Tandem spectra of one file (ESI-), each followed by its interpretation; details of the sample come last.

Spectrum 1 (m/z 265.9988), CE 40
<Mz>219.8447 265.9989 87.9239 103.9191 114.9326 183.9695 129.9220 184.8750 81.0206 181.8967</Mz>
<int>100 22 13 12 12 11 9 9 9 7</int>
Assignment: Reads as inorganic or metal-containing ion. The spectrum may be mixed. Elutes at 2.2 min.

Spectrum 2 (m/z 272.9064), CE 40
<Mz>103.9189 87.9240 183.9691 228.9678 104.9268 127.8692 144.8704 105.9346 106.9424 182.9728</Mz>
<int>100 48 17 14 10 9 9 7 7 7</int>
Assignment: Reads as inorganic or metal-containing ion. The spectrum may be mixed. Elutes at 2.2 min.

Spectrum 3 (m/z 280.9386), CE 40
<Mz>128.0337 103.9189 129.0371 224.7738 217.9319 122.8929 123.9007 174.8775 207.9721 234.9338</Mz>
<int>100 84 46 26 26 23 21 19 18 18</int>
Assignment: Reads as inorganic or metal-containing ion. Elutes at 2.2 min.

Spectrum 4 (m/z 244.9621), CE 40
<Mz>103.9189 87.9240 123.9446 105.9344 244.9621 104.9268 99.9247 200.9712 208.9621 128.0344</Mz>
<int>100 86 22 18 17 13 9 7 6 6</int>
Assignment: Reads as inorganic or metal-containing ion. Elutes at 2.2 min.

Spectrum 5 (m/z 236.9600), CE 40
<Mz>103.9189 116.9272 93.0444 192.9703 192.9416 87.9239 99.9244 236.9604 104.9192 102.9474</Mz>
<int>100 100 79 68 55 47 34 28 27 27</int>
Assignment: Reads as inorganic or metal-containing ion. The spectrum may be mixed. Elutes at 2.2 min.

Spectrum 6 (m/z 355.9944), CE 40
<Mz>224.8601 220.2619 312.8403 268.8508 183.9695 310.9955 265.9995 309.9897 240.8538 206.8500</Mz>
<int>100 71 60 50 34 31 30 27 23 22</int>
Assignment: Reads as inorganic or metal-containing ion. Elutes at 2.2 min.

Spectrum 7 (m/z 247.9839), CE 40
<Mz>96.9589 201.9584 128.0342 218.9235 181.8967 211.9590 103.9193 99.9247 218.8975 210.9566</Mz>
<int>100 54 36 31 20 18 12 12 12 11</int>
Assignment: Reads as inorganic or metal-containing ion. The spectrum may be mixed. Elutes at 2.2 min.

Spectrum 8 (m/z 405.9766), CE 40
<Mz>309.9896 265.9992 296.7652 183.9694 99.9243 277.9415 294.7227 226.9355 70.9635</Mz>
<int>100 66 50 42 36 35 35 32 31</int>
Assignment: Reads as inorganic or metal-containing ion. Elutes at 2.2 min.

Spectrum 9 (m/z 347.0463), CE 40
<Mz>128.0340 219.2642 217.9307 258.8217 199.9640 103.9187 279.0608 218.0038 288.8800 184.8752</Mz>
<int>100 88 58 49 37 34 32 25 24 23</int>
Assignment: No annotation. The spectrum may be mixed. Elutes at 2.2 min.

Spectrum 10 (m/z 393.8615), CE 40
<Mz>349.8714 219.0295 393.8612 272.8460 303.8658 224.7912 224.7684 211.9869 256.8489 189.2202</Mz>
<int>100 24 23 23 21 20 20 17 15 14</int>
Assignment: Reads as inorganic or metal-containing ion. Elutes at 2.2 min.

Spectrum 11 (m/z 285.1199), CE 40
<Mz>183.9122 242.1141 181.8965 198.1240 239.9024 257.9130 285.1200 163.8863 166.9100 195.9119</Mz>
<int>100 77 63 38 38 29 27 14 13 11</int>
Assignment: Neutral losses: HNCO to 242.1141. Elutes at 2.2 min.

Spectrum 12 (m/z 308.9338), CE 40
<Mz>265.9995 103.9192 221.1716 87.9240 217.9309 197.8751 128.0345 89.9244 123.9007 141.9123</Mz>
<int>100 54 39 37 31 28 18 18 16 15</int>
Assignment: Reads as inorganic or metal-containing ion. Elutes at 2.2 min.

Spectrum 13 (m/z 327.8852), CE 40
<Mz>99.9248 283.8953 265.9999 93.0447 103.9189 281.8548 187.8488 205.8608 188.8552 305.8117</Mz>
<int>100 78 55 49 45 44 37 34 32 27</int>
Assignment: Reads as inorganic or metal-containing ion. Elutes at 2.2 min.

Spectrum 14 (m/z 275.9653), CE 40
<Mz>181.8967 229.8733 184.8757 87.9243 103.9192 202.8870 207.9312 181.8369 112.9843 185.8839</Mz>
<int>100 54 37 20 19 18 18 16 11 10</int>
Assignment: Reads as inorganic or metal-containing ion. The spectrum may be mixed. Elutes at 2.2 min.

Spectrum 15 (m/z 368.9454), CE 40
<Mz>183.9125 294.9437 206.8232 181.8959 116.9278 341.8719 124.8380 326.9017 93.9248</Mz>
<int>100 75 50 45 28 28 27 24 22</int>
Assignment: Reads as inorganic or metal-containing ion. Elutes at 2.3 min.

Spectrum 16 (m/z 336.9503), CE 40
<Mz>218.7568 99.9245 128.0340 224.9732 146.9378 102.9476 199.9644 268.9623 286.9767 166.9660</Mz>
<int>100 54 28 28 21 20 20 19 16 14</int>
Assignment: Reads as inorganic or metal-containing ion. The spectrum may be mixed. Elutes at 2.3 min.

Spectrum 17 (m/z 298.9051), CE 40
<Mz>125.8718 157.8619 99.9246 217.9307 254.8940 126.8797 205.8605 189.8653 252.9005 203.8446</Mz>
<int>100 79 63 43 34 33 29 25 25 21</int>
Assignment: Reads as inorganic or metal-containing ion. The spectrum may be mixed. Elutes at 2.3 min.

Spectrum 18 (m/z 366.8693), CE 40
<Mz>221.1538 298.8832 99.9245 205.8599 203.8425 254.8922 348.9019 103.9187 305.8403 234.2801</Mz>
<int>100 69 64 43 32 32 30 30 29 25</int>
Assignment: Reads as inorganic or metal-containing ion. Elutes at 2.3 min.

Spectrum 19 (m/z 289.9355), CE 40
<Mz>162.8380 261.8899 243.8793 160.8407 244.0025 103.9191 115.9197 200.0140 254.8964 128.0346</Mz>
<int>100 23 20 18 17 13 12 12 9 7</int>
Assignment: Reads as inorganic or metal-containing ion. The spectrum may be mixed. Elutes at 2.3 min.

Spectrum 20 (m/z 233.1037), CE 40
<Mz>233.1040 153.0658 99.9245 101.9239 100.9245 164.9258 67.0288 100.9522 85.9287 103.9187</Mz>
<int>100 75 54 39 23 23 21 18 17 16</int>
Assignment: Ion formula probably C11H13N4O2-. Some main peaks are unassigned, so the spectrum may be mixed. The spectrum may be mixed. Elutes at 2.3 min.

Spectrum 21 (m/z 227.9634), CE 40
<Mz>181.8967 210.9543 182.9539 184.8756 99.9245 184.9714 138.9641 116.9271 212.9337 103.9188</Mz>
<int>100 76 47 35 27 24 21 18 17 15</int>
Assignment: Reads as inorganic or metal-containing ion. Elutes at 2.3 min.

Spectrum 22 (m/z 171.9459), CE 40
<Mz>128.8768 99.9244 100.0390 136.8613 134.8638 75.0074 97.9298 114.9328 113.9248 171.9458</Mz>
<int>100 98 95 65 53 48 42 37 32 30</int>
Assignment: Reads as inorganic or metal-containing ion. The spectrum may be mixed. Elutes at 2.3 min.

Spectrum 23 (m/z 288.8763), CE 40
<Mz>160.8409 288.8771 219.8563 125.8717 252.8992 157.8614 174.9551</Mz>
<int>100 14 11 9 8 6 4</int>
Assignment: Reads as inorganic or metal-containing ion. Elutes at 2.3 min.

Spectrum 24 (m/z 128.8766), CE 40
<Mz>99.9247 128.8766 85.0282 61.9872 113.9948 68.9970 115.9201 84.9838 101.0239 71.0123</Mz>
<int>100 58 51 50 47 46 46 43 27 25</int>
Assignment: Not annotated. The spectrum may be mixed. Elutes at 2.3 min.

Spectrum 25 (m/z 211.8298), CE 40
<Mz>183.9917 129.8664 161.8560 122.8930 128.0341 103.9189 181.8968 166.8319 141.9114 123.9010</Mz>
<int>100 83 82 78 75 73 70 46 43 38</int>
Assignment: Reads as inorganic or metal-containing ion. The spectrum may be mixed. Elutes at 2.3 min.

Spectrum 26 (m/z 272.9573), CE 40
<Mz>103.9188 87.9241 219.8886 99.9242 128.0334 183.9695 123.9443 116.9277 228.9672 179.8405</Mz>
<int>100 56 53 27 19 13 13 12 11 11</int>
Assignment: Reads as inorganic or metal-containing ion. Elutes at 2.3 min.

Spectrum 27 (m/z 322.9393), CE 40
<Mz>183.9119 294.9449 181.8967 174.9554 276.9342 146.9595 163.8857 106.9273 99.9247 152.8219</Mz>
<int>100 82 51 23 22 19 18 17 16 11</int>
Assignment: Reads as inorganic or metal-containing ion. Elutes at 2.3 min.

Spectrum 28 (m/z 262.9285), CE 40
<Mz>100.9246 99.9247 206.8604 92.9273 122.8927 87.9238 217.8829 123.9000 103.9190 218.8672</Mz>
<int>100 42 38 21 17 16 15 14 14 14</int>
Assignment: Reads as inorganic or metal-containing ion. The spectrum may be mixed. Elutes at 2.3 min.

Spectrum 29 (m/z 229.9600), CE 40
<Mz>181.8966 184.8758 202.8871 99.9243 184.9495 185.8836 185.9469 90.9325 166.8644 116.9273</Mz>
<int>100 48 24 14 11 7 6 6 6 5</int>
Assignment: Reads as inorganic or metal-containing ion. The spectrum may be mixed. Elutes at 2.4 min.

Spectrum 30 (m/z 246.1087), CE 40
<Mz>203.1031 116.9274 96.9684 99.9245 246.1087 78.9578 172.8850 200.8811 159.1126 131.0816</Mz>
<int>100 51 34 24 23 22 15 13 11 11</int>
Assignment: Neutral losses: HNCO to 203.1031. Elutes at 2.5 min.

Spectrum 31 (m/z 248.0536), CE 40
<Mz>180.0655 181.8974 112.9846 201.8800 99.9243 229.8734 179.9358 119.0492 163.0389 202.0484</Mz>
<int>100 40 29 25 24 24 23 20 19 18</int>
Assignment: Ion formula probably C10H11NNaO5-. Another ion of the same compound would help confirm this. Some main peaks are unassigned, so the spectrum may be mixed. The spectrum may be mixed. Elutes at 2.5 min.

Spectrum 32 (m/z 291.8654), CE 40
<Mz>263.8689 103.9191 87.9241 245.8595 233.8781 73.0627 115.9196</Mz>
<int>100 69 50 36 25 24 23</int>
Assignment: Reads as inorganic or metal-containing ion. The spectrum may be mixed. Elutes at 2.5 min.

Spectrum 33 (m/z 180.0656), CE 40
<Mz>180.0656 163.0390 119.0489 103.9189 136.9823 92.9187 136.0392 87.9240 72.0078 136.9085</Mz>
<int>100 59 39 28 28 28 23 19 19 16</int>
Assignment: Tentatively Tyrosine, NC(Cc1ccc(O)cc1)C(=O)O (C9H11NO3, [M-H]-). Elutes at 2.5 min.

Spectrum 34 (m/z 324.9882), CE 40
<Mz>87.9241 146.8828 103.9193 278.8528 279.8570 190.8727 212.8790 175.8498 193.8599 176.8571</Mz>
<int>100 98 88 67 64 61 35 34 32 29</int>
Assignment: Reads as inorganic or metal-containing ion. The spectrum may be mixed. Elutes at 2.5 min.

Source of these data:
Species: Edwardsiella tarda
MS platform: Agilent 6470A
Material: Bacterial cells
Medium: M9 minimal medium
Treatment: control (no arginine)
Strain: ATCC 15947
Time: 5 h
This injection: chromatography: Normal phase; Agilent ZORBAX Eclipse Plus C18 (100 x 2.1 mm, 3.5 µm)
Data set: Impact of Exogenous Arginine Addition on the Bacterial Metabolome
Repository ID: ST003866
